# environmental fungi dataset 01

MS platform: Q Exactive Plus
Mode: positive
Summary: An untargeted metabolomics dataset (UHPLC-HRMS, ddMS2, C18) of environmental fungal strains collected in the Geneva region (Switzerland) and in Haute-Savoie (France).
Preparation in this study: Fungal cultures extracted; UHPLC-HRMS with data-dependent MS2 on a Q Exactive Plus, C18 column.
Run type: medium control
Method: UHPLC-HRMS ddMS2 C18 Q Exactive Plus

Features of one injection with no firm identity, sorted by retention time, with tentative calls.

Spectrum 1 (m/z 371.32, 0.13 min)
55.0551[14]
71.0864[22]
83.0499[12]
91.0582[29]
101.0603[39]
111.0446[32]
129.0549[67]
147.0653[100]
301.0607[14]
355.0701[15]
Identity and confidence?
Formula: undetermined. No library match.

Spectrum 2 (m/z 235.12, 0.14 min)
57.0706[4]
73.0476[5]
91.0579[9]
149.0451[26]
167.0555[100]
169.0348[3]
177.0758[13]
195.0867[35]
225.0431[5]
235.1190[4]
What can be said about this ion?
Reads as siloxane background ion.

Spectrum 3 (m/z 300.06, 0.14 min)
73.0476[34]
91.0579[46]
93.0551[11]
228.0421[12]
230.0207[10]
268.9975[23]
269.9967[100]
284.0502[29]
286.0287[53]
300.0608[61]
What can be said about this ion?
Formula: undetermined. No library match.

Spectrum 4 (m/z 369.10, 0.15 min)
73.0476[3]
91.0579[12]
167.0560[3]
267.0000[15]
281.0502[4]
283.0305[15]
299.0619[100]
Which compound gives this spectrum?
Reads as siloxane background ion.

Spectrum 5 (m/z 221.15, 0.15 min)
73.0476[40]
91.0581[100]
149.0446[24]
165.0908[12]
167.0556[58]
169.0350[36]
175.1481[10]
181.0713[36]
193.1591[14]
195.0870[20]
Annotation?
Likely magnesium adduct ion: MgC11H21N2O+.

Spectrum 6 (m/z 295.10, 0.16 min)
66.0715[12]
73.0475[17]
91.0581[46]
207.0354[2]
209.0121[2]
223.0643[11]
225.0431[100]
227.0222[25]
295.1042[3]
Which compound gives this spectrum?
Reads as siloxane background ion.

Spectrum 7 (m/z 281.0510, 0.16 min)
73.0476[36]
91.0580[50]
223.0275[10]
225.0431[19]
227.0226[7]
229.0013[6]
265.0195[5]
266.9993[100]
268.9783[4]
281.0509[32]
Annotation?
Reads as siloxane background ion.

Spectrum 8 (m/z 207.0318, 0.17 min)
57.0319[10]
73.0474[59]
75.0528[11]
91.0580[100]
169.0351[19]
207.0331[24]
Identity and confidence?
Reads as metal adduct ion. This scan alone may not settle the call.

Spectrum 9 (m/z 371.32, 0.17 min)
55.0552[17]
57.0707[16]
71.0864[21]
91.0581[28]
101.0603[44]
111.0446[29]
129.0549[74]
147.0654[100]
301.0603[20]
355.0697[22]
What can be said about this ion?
Formula: undetermined. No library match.

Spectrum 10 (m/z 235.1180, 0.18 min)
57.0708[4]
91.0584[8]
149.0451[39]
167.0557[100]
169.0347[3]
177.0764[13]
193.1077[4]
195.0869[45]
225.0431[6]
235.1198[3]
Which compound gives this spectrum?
Reads as siloxane background ion.

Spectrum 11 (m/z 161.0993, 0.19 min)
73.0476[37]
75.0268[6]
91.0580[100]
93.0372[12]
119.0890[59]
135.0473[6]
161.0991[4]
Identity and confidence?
Formula: undetermined. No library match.

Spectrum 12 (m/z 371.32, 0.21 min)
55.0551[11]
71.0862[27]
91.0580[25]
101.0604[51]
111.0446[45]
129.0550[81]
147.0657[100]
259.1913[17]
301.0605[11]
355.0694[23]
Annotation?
Formula: undetermined. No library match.

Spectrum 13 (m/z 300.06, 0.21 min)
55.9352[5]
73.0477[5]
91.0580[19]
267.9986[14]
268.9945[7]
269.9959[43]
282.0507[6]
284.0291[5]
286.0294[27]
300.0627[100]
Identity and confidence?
Formula: undetermined. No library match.

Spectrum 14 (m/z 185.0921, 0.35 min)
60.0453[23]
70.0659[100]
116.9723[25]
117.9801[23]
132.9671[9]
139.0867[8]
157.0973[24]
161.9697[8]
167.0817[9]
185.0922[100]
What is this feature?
Formula: undetermined. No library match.

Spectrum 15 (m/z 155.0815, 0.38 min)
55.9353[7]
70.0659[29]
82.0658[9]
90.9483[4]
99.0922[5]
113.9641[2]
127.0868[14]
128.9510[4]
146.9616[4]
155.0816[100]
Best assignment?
Formula: undetermined. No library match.

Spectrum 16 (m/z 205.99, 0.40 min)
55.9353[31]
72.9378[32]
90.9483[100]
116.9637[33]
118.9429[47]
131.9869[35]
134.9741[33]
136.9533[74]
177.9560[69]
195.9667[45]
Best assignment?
Reads as inorganic or metal-containing ion.

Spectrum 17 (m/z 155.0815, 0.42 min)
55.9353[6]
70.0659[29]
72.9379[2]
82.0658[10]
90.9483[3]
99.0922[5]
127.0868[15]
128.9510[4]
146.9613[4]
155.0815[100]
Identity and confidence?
Formula: undetermined. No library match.

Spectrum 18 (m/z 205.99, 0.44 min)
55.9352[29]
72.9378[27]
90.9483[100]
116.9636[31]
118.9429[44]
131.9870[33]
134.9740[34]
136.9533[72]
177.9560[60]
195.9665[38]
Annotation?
Reads as inorganic or metal-containing ion.

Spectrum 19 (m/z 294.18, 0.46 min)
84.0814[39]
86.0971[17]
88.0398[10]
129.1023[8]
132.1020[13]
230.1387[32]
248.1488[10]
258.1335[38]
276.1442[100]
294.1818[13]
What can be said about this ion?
Formula: undetermined. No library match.

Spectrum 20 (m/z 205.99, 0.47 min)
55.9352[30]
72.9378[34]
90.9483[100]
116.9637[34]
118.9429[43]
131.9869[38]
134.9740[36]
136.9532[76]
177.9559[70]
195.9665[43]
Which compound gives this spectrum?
Reads as inorganic or metal-containing ion.

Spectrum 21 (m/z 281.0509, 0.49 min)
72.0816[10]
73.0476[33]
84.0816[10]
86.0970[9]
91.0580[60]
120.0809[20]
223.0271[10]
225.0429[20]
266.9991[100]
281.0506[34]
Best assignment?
Reads as siloxane background ion.

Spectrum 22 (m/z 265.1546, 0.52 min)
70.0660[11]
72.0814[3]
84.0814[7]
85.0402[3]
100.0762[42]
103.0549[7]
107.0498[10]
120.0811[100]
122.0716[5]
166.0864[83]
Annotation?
Formula: undetermined. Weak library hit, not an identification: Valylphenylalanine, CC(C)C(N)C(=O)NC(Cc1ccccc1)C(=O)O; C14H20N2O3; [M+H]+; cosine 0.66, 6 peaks.

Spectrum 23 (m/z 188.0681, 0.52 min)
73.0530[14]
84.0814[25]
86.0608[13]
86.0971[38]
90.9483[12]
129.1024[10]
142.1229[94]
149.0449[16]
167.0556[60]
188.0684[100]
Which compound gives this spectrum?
Formula: undetermined. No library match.

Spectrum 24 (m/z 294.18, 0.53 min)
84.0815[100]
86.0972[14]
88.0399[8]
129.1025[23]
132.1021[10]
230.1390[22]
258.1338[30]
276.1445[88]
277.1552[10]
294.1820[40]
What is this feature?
Formula: undetermined. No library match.

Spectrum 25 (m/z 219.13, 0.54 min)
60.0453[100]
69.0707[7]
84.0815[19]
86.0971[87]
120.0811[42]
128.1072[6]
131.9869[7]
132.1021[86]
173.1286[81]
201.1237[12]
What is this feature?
Formula: undetermined. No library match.

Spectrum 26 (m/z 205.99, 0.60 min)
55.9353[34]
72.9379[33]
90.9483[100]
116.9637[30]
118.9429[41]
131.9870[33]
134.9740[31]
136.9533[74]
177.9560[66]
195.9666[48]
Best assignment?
Reads as inorganic or metal-containing ion.

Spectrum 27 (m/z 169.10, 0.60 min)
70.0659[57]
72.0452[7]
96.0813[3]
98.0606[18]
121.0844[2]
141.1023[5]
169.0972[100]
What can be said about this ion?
Formula: undetermined. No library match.

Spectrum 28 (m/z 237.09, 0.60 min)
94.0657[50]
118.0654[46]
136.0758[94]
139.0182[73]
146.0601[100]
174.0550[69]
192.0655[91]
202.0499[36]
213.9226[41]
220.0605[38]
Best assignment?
Formula: undetermined. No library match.

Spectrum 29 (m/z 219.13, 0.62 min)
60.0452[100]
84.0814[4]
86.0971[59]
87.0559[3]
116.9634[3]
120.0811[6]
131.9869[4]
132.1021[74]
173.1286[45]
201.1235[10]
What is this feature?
Formula: undetermined. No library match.

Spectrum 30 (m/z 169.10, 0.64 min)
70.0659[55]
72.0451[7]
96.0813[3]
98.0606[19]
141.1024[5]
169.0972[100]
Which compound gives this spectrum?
Formula: undetermined. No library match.

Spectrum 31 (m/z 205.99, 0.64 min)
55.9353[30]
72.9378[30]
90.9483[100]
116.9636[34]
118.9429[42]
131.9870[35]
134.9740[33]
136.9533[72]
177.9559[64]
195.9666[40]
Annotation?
Reads as inorganic or metal-containing ion.

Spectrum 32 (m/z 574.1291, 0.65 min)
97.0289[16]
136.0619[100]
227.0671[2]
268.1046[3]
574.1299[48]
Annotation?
Formula: undetermined. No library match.

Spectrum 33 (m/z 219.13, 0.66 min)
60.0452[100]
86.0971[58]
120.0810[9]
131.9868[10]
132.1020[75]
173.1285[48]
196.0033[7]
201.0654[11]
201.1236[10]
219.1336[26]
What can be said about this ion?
Formula: undetermined. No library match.

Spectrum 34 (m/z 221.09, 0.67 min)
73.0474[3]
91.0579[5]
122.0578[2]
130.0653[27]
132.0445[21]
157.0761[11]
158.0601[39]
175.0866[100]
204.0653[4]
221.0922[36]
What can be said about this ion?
Formula: undetermined. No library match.
